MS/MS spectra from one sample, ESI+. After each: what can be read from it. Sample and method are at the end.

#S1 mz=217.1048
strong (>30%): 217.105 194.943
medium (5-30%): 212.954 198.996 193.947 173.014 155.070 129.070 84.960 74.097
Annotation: Small ions: 129.070 C10H9+, 74.097 C4H12N+. No confident formula. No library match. Collision energy 30.

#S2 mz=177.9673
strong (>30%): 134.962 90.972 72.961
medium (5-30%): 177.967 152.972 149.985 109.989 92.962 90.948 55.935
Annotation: Likely inorganic or metal-containing ion. Confidence 0.80. Collision energy 20.

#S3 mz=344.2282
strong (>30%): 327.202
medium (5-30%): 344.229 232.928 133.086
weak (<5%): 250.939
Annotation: Tentatively heptaethylene glycol, OCCOCCOCCOCCOCCOCCOCCO or a related isomer (C14H30O8, [M+NH4]+). Another ion of the same compound would help confirm this. Confidence 0.52. Collision energy 10.
Assigned peaks: 133.086: C6H13O3+; 327.202: C14H31O8+ (loss of NH3); 344.229: C14H34NO8+ precursor

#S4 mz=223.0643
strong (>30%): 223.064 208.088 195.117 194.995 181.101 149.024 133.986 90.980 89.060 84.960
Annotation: Small ions: 89.060 C4H9O2+. Commonly read as 89.060 (polyethylene glycol unit), though other structures fit. No confident formula. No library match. Collision energy 20.

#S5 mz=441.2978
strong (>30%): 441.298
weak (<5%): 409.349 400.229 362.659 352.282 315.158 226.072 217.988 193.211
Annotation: Tentative composition C26H42NaO4+. Collision energy 20.

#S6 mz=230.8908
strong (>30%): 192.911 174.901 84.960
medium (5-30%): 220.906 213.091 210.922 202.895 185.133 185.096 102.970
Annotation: Likely inorganic or metal-containing ion. Confidence 0.80. Collision energy 20.

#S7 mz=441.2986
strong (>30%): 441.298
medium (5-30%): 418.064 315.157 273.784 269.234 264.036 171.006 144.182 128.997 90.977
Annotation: Tentatively Diisononyl phthalate, CC(C)CCCCCCOC(=O)c1ccccc1C(=O)OCCCCCCC(C)C or a related isomer (C26H42O4, [M+Na]+). Collision energy 30.

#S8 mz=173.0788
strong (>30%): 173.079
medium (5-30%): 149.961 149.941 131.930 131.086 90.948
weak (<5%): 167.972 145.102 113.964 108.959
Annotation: Tentative composition C6H14NaO4+. This spectrum alone may not be enough to confirm it. Collision energy 20.

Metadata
Source given for the study: Homo sapiens
Project: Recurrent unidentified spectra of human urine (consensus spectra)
